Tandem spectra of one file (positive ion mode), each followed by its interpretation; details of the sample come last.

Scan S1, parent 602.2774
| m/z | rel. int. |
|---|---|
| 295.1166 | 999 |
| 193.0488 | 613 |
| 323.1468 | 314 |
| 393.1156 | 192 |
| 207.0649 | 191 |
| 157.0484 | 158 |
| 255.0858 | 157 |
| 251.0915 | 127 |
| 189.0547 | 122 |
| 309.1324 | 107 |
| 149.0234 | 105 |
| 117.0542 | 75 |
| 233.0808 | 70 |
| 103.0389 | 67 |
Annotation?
Likely formula C28H40O13 ([M+NH4]+, ion C28H44NO13+). Observed at 13.2 min.
Annotated peaks: 103.0389 C4H7O3+; 117.0542 C5H9O3+; 149.0234 C8H5O3+; 157.0484 C7H9O4+; 189.0547 C11H9O3+; 193.0488 C10H9O4+; 207.0649 C11H11O4+; 233.0808 C13H13O4+; 255.0858 C12H15O6+; 295.1166 C15H19O6+; 309.1324 C16H21O6+; 323.1468 C17H23O6+

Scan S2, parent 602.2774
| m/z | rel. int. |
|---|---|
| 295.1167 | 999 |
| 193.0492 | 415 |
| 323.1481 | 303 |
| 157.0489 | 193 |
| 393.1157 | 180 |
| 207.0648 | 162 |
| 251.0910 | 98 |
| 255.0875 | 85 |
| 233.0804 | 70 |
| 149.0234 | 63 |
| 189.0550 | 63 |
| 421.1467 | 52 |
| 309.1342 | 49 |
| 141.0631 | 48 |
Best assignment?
Likely formula C28H40O13 ([M+NH4]+, ion C28H44NO13+). Observed at 13.2 min.
Annotated peaks: 149.0234 C8H5O3+; 157.0489 C7H9O4+; 193.0492 C10H9O4+; 207.0648 C11H11O4+; 233.0804 C13H13O4+; 251.0910 C13H15O5+; 295.1167 C15H19O6+; 323.1481 C17H23O6+

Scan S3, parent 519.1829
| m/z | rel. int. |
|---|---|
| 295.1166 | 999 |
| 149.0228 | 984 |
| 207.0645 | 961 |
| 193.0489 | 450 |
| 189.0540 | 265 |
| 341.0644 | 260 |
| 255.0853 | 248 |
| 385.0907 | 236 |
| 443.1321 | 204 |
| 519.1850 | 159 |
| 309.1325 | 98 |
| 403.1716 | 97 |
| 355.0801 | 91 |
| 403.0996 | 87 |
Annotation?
Best ion formula, uncertain: C24H32NaO11+. This ion alone may not settle the call. Observed at 13.2 min.
Annotated peaks: 149.0228 C8H5O3+; 189.0540 C11H9O3+; 193.0489 C10H9O4+; 207.0645 C11H11O4+; 255.0853 C12H15O6+; 295.1166 C15H19O6+; 309.1325 C16H21O6+; 403.0996 C18H20NaO9+; 403.1716 C20H28NaO7+; 519.1850 C24H32NaO11+ precursor

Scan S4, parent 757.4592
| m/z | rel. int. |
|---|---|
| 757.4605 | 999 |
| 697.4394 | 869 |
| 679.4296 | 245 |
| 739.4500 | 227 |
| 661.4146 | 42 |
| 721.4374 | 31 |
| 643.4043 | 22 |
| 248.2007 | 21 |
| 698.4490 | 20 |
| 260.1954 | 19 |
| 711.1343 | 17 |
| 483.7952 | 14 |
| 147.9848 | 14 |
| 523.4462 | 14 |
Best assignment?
Likely formula C42H64N2O10 ([M+H]+, ion C42H65N2O10+). Observed at 13.3 min.
Ranked candidates for C42H64N2O10 [M+H]+: CNCCNCC1(O)C2OC(=O)C=C2C2C(CC3(O)C2(C)CCC2C3(O)CC3CC(C(C)C4CCCC4)CCC4C(O)CCC2(C=O)C34OC(C)=O)C1O (in silico) (5%); CNCCNCC1(O)C2OC(=O)C=C2C2C(CC3(OC(C)=O)C2(C)CCC2C3(O)CC3CC(C(C)C4CCCC4)CCC4C(O)CCC2(C=O)C34O)C1O (in silico) (3%); CNCCNCC1(O)C2OC(=O)C=C2C2C(CC3(O)C2(C)CCC2C3(O)CC3CC(C(C)C4CCCC4)CCC4C(OC(C)=O)CCC2(C=O)C34O)C1O (in silico) (3%); not listed (89%)
Annotated peaks: 679.4296 C40H59N2O7+ (C2H6O3 lost); 697.4394 C40H61N2O8+ (C2H4O2 lost); 739.4500 C42H63N2O9+ (H2O lost); 757.4605 C42H65N2O10+ precursor

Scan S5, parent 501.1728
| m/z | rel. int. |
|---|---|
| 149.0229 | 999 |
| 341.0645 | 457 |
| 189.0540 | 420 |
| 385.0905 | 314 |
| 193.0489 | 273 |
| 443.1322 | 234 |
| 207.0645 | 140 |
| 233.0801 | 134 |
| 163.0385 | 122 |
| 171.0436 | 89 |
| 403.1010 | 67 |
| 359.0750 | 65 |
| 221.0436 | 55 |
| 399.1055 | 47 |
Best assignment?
Likely formula C26H28O10 ([M+H]+, ion C26H29O10+). Observed at 13.4 min.
Annotated peaks: 149.0229 C8H5O3+; 163.0385 C9H7O3+; 171.0436 C11H7O2+; 189.0540 C11H9O3+; 193.0489 C10H9O4+; 207.0645 C11H11O4+; 221.0436 C11H9O5+; 233.0801 C13H13O4+; 341.0645 C18H13O7+; 359.0750 C18H15O8+; 385.0905 C20H17O8+; 399.1055 C21H19O8+; 403.1010 C20H19O9+ (C6H10O lost); 443.1322 C23H23O9+ (C3H6O lost)

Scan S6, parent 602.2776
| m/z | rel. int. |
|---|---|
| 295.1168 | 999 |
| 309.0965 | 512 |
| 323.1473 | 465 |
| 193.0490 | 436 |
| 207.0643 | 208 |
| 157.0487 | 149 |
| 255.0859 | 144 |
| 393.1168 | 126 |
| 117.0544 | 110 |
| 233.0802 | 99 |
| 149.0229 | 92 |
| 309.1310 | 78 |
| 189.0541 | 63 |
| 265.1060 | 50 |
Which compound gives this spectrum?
Likely formula C28H40O13 ([M+NH4]+, ion C28H44NO13+). Observed at 13.4 min.
Annotated peaks: 117.0544 C5H9O3+; 149.0229 C8H5O3+; 157.0487 C7H9O4+; 189.0541 C11H9O3+; 193.0490 C10H9O4+; 207.0643 C11H11O4+; 233.0802 C13H13O4+; 255.0859 C12H15O6+; 265.1060 C14H17O5+; 295.1168 C15H19O6+; 309.0965 C15H17O7+; 309.1310 C16H21O6+; 323.1473 C17H23O6+

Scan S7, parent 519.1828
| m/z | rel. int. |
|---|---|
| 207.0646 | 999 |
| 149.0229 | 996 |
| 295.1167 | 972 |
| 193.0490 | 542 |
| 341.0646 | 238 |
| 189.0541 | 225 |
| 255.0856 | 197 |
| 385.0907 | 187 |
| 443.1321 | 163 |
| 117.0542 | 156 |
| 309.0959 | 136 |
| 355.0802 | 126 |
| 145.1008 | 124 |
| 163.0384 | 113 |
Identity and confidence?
Best ion formula, uncertain: C26H31O11+. Observed at 13.4 min.
Annotated peaks: 117.0542 C5H9O3+; 145.1008 C11H13+; 149.0229 C8H5O3+; 163.0384 C9H7O3+; 189.0541 C11H9O3+; 193.0490 C10H9O4+; 207.0646 C11H11O4+; 255.0856 C12H15O6+; 295.1167 C15H19O6+; 309.0959 C15H17O7+; 341.0646 C18H13O7+; 355.0802 C19H15O7+; 385.0907 C20H17O8+; 443.1321 C23H23O9+ (C3H8O2 lost)

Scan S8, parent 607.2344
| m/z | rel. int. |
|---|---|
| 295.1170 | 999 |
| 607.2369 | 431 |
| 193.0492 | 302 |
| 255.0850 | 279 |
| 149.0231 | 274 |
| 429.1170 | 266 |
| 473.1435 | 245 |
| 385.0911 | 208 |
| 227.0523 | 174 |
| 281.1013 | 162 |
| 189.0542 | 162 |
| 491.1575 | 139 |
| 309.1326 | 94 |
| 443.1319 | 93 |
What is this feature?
Best ion formula, uncertain: C28H40NaO13+. This scan alone may not settle the call. Observed at 13.4 min.
Annotated peaks: 149.0231 C8H5O3+; 189.0542 C11H9O3+; 193.0492 C10H9O4+; 227.0523 C8H12NaO6+; 255.0850 C12H15O6+; 281.1013 C14H17O6+; 295.1170 C15H19O6+; 309.1326 C16H21O6+; 607.2369 C28H40NaO13+ precursor

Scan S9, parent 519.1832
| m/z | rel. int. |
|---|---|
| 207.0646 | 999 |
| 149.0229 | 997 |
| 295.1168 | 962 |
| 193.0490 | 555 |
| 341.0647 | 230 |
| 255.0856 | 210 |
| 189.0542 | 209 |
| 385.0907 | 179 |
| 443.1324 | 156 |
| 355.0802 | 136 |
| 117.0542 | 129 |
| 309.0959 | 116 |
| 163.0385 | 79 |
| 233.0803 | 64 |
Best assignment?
Best ion formula, uncertain: C26H31O11+. Observed at 13.4 min.
Annotated peaks: 117.0542 C5H9O3+; 149.0229 C8H5O3+; 163.0385 C9H7O3+; 189.0542 C11H9O3+; 193.0490 C10H9O4+; 207.0646 C11H11O4+; 233.0803 C13H13O4+; 255.0856 C12H15O6+; 295.1168 C15H19O6+; 309.0959 C15H17O7+; 341.0647 C18H13O7+; 355.0802 C19H15O7+; 385.0907 C20H17O8+; 443.1324 C23H23O9+ (C3H8O2 lost)

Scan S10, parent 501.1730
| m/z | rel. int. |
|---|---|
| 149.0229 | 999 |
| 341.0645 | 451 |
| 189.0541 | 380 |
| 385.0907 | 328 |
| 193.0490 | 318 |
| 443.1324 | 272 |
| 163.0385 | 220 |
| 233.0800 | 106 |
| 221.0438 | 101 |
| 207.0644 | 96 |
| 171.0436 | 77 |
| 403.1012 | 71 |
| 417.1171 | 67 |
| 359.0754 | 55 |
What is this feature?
Likely formula C26H28O10 ([M+H]+, ion C26H29O10+). Observed at 13.4 min.
Annotated peaks: 149.0229 C8H5O3+; 163.0385 C9H7O3+; 171.0436 C11H7O2+; 189.0541 C11H9O3+; 193.0490 C10H9O4+; 207.0644 C11H11O4+; 221.0438 C11H9O5+; 233.0800 C13H13O4+; 341.0645 C18H13O7+; 359.0754 C18H15O8+; 385.0907 C20H17O8+; 403.1012 C20H19O9+ (C6H10O lost); 417.1171 C21H21O9+ (C5H8O lost); 443.1324 C23H23O9+ (C3H6O lost)

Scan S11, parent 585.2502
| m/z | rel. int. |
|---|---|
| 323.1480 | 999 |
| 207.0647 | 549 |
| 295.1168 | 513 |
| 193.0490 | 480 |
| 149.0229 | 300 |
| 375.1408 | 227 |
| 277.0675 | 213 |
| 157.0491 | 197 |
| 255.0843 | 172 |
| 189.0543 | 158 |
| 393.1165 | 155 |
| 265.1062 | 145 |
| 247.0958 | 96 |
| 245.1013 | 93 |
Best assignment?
Fragments with one fitting formula: 157.0491 C7H9O4+. Formula: undetermined. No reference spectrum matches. Observed at 13.5 min.

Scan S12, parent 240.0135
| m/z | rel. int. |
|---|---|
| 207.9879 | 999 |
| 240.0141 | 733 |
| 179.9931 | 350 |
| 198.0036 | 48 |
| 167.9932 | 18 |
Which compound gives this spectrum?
Likely methyl 2-(1,3-benzothiazol-2-ylsulfanyl)acetate, COC(=O)CSc1nc2ccccc2s1 (C10H9NO2S2, [M+H]+). Class: Benzothiazoles. Observed at 13.5 min.
Ranked candidates for C10H9NO2S2 [M+H]+: methyl 2-(1,3-benzothiazol-2-ylsulfanyl)acetate, COC(=O)CSc1nc2ccccc2s1 (80%); not listed (20%)
Annotated peaks: 179.9931 C8H6NS2+ (*CSc1nc2ccccc2s1); 198.0036 C8H8NOS2+ (C2H2O lost); 207.9879 C9H6NOS2+ (CH4O lost); 240.0141 C10H10NO2S2+ precursor

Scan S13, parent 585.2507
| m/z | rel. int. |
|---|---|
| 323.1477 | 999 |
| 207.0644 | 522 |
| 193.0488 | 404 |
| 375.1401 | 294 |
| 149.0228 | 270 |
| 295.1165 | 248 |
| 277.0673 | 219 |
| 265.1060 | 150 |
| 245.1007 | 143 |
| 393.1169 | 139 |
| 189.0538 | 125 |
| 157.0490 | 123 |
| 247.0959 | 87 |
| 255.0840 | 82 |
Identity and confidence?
Fragments with one fitting formula: 157.0490 C7H9O4+. Formula: undetermined. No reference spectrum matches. Observed at 13.5 min.

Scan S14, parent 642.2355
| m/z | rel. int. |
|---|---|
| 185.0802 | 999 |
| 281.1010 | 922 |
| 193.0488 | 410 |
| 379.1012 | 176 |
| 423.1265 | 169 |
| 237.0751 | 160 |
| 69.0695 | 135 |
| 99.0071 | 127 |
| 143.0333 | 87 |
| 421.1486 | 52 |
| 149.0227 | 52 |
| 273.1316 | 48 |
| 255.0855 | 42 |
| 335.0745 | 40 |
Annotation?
Likely formula C29H36O15 ([M+NH4]+, ion C29H40NO15+). Class: Carboxylic acids and derivatives. Observed at 13.5 min.
Annotated peaks: 69.0695 C5H9+; 99.0071 C4H3O3+; 143.0333 C6H7O4+; 149.0227 C8H5O3+; 185.0802 C9H13O4+; 193.0488 C10H9O4+; 237.0751 C12H13O5+; 255.0855 C12H15O6+; 273.1316 C13H21O6+; 281.1010 C14H17O6+; 379.1012 C18H19O9+; 421.1486 C21H25O9+; 423.1265 C20H23O10+

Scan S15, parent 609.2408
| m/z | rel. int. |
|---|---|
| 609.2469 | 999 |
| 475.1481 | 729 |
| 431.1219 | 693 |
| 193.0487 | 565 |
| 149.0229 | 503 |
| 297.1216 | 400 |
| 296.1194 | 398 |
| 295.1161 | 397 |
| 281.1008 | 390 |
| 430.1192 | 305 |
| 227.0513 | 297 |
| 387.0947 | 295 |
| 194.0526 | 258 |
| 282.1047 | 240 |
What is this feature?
Tentative formulas, best first: C32H37N2O10+ (score 0.19, explains 95%). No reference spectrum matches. Observed at 13.6 min.

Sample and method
Source given for the study: environmental samples
Instrument: LTQ Orbitrap Elite
This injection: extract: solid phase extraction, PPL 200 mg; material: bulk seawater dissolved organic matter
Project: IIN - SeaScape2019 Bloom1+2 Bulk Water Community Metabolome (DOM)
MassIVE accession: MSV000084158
